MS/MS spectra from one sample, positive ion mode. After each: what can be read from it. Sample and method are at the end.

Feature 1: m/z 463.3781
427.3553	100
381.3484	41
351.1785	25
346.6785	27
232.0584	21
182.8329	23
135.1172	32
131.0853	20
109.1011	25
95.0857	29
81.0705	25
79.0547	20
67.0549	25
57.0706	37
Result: Best ion formula, uncertain: C29H51O4+. Another ion of the same compound would help confirm this. It comes off at 8.9 min.

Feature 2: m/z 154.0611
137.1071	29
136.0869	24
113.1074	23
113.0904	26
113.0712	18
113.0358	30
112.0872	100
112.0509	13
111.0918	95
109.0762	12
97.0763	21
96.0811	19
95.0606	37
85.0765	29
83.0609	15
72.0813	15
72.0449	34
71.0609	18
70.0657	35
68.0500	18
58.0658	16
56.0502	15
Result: Best ion formula, uncertain: C6H8N3O2+. Some main peaks are unassigned, so the spectrum may be mixed. It comes off at 11.0 min.

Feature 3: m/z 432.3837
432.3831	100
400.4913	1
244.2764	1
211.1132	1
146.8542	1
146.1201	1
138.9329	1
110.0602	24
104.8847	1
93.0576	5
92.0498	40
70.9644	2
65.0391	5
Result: A weak lead: FA 22:0 ester of 3-pyridinemethanol, C28H49NO2, [M+H]+. Estimated probability 0.50. It comes off at 11.4 min.
Assigned peaks: 432.3831 C28H50NO2+ precursor; 110.0602 C6H8NO+; 93.0576 C6H7N+•; 92.0498 C6H6N+; 65.0391 C5H5+

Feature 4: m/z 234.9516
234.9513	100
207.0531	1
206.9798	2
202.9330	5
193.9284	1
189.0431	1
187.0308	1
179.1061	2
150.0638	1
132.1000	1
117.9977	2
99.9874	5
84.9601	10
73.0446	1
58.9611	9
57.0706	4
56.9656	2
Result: Reads as inorganic or metal-containing ion. Estimated probability 0.80. It comes off at 2.6 min.

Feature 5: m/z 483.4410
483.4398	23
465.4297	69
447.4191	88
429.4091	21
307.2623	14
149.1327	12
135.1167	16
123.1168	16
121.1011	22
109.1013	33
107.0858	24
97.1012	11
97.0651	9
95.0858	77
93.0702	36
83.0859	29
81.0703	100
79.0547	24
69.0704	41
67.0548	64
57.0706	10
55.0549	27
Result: C30H59O4+; most likely C30H58O4 as [M+H]+. No structure assigned. Class: Fatty Acyls. Estimated probability 0.83. It comes off at 7.9 min.
Assigned peaks: 483.4398 C30H59O4+ precursor; 465.4297 C30H57O3+ loss of H2O; 447.4191 C30H55O2+ loss of 2 H2O; 429.4091 C30H53O+ loss of 3 H2O; 149.1327 C11H17+; 135.1167 C10H15+; 123.1168 C9H15+; 121.1011 C9H13+; 109.1013 C8H13+; 107.0858 C8H11+; 97.1012 C7H13+; 97.0651 C6H9O+; 95.0858 C7H11+; 93.0702 C7H9+; 83.0859 C6H11+; 81.0703 C6H9+; 79.0547 C6H7+; 69.0704 C5H9+; 67.0548 C5H7+; 57.0706 C4H9+; 55.0549 C4H7+
Candidates for C30H58O4 [M+H]+, with the chance of each: CCCCCCCCCCC(O)C1CCC(C2CCC(C(O)CCCCCCCCCC)O2)O1: 11%; CCCCCCCCCCCCC(O)C1CCC(C2CCC(C(O)CCCCCCCC)O2)O1: 6%; none of these: 83%

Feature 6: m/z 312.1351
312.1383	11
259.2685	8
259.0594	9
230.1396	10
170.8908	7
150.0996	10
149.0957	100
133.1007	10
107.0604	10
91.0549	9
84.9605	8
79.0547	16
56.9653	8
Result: Best ion formula, uncertain: C17H18N3O3+. Estimated probability 0.61. It comes off at 7.6 min.
Assigned peaks: 312.1383 C17H18N3O3+ precursor; 149.0957 C10H13O+ loss of C7H5N3O2; 133.1007 C10H13+ loss of C7H5N3O3; 107.0604 C6H7N2+; 91.0549 C7H7+; 79.0547 C6H7+

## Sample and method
Mass spectrometer: Q Exactive Plus
Setting: city: Spring
Material: backyard soil
State: TX
Extract: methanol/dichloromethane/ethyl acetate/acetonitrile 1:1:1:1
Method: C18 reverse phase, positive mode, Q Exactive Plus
Dataset: Universtiy of Oklahoma USA soils 2019
Repository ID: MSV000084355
